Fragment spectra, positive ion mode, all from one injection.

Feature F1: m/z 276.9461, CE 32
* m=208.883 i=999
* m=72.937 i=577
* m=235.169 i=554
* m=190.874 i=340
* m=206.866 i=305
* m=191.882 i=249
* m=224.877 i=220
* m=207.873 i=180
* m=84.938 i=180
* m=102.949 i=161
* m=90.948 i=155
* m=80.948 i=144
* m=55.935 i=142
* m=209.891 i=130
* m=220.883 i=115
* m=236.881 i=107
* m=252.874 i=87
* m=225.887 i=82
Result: Reads as inorganic or metal-containing ion. The spectrum may be mixed. tR 1030 s.

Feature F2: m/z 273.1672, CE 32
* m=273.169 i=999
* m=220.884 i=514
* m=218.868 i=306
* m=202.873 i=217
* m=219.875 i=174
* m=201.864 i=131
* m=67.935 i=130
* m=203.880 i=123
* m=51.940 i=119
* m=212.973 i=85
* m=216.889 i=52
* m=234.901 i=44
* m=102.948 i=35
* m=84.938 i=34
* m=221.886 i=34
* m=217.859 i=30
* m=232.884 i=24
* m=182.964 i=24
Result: Reads as inorganic or metal-containing ion. The spectrum may be mixed. tR 1030 s.

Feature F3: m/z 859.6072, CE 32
* m=441.298 i=999 [C26H42NaO4+]
* m=184.074 i=49
Result: Tentative composition C52H84NaO8+. Likely class: Benzene and substituted derivatives. tR 1030 s.

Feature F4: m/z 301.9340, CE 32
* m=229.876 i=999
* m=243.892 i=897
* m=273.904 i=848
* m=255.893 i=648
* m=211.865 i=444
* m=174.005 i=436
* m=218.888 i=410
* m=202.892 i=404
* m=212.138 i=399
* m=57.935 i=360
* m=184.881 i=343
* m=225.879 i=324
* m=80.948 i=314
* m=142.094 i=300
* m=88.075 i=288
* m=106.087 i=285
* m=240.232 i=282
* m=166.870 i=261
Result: Reads as inorganic or metal-containing ion. The spectrum may be mixed. tR 1030 s.

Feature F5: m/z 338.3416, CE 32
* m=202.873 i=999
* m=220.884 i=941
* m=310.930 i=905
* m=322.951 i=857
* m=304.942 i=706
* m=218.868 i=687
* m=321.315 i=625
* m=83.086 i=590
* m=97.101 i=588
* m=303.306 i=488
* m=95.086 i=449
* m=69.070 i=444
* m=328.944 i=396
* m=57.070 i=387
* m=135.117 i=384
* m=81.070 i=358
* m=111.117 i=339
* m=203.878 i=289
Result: Precursor loses NH3 to 321.315, H2O + NH3 to 303.306. Small ions: 135.117 C10H15+, 111.117 C8H15+, 97.101 C7H13+, 95.086 C7H11+, 83.086 C6H11+, 81.070 C6H9+, 69.070 C5H9+, 57.070 C4H9+. No formula scored well. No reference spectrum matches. The spectrum may be mixed. tR 1031 s.

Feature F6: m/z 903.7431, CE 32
* m=903.742 i=999 [precursor]
* m=623.502 i=122
* m=601.518 i=77 [C39H69O4+]
* m=621.486 i=72
* m=95.086 i=67 [C7H11+]
* m=81.070 i=66 [C6H9+]
* m=67.054 i=45 [C5H7+]
* m=599.505 i=39 [C39H67O4+]
* m=69.070 i=32 [C5H9+]
* m=109.101 i=28 [C8H13+]
* m=121.101 i=25 [C9H13+]
* m=93.070 i=24 [C7H9+]
* m=83.086 i=23 [C6H11+]
* m=123.117 i=20 [C9H15+]
* m=135.117 i=20 [C10H15+]
* m=107.086 i=20 [C8H11+]
* m=79.054 i=19 [C6H7+]
* m=97.101 i=16 [C7H13+]
Result: Tentative composition C59H99O6+. Likely class: Glycerolipids. tR 1031 s.

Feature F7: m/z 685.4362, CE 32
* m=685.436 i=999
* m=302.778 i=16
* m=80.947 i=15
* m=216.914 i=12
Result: Ion formula C42H63NaO4P+; adduct and structure open. Another ion of the same compound would help confirm this. tR 1031 s.

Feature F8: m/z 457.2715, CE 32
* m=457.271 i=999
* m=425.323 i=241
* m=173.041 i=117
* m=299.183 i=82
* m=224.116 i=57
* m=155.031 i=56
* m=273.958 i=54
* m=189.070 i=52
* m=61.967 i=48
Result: Ion formula C26H42KO4+; adduct and structure open. Another ion of the same compound would help confirm this. tR 1032 s.

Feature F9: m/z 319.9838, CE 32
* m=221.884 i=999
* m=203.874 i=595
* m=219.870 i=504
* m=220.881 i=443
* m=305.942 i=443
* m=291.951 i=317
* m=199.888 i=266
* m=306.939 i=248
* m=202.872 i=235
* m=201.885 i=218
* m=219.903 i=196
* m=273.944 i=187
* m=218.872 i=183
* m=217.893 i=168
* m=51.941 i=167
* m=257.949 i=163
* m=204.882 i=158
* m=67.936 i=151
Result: Reads as inorganic or metal-containing ion. tR 1032 s.

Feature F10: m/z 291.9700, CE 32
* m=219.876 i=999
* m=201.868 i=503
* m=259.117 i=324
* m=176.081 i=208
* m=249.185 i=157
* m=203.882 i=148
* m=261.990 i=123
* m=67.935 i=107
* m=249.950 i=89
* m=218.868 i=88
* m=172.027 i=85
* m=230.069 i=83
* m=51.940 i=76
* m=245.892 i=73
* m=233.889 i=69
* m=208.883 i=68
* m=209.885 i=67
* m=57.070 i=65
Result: Reads as inorganic or metal-containing ion. tR 1032 s.

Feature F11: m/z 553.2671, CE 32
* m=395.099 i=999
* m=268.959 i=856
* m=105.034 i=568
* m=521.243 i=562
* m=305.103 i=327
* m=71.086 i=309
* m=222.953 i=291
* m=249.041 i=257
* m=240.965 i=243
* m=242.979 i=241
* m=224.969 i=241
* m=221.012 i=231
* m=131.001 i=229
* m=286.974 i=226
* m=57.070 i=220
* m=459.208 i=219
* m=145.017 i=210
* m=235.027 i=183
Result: Small ions: 71.086 C5H11+, 57.070 C4H9+. No formula scored well. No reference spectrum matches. The spectrum may be mixed. tR 1032 s.

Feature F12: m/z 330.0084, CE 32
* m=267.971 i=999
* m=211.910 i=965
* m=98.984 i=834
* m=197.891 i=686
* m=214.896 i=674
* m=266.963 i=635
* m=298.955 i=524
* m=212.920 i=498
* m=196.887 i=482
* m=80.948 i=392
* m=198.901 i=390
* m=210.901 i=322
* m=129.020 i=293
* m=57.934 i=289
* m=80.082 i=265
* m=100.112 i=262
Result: Reads as inorganic or metal-containing ion. tR 1032 s.

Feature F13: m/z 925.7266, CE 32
* m=925.727 i=999 [precursor]
* m=621.486 i=89 [C39H66NaO4+]
* m=669.486 i=63 [C43H66NaO4+]
* m=95.086 i=56 [C7H11+]
* m=645.481 i=48
* m=91.054 i=46 [C7H7+]
* m=597.483 i=46
* m=313.275 i=38 [C19H37O3+]
* m=67.054 i=37 [C5H7+]
* m=81.070 i=37 [C6H9+]
* m=102.850 i=32
* m=93.070 i=27 [C7H9+]
* m=575.503 i=26
* m=351.229 i=25 [C22H32NaO2+]
* m=599.502 i=23 [C37H68NaO4+]
* m=119.085 i=23 [C9H11+]
* m=109.101 i=22 [C8H13+]
* m=79.054 i=22 [C6H7+]
Result: Ion C59H98NaO6+, likely [M+Na]+ of C59H98O6; structure open. Likely class: Glycerolipids. tR 1032 s.

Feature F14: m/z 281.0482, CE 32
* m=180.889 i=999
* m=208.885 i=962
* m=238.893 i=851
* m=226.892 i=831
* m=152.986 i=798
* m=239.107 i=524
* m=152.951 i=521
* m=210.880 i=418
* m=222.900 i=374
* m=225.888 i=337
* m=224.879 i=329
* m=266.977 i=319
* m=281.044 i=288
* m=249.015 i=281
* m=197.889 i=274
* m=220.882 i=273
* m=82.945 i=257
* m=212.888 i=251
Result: Reads as inorganic or metal-containing ion. tR 1033 s.

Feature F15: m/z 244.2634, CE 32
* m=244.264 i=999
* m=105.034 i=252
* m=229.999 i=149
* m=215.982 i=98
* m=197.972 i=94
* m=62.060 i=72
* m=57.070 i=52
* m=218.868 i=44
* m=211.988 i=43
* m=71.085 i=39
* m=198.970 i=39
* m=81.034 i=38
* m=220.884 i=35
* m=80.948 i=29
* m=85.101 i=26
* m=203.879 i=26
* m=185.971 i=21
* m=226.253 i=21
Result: Ion C15H34NO+, likely [M+H]+ of C15H33NO; structure open. The spectrum may be mixed. tR 1033 s.

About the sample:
Organism or sample type: Homo sapiens
Instrument: Thermo Q Exactive HF-X Orbitrap
Study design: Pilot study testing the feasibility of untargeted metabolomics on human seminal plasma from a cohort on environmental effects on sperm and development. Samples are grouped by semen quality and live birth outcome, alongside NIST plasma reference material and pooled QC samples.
This injection: birth outcome: Live birth; clinical group: low semen quality; material: seminal plasma; chromatography: Reversed phase; Acquity UPLC HSS T3 C18 (100 x 2.1mm, 1.8um); seminal quality: LSQ
Study: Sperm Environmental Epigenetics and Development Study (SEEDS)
